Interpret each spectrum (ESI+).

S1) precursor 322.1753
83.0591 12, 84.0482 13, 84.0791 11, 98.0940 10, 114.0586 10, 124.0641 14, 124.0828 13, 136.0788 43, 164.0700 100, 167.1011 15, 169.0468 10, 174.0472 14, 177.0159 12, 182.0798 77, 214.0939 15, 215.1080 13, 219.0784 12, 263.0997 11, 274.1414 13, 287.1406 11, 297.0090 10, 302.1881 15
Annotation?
No confident match or formula. RT = 1.2 min

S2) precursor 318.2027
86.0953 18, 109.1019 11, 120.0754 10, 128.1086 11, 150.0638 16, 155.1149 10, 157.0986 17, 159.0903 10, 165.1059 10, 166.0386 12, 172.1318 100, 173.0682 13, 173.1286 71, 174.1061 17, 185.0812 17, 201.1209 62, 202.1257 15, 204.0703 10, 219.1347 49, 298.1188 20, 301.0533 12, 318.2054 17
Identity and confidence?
Fragments with one fitting formula: 173.1286 C8H17N2O2+. RT = 1.3 min

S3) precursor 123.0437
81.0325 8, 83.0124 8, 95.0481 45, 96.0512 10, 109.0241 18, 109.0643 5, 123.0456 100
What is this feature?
Precursor loses CO to 95.0481, C2H2O to 81.0325. Fragments with one fitting formula: 83.0124 C4H3O2+. RT = 1.6 min
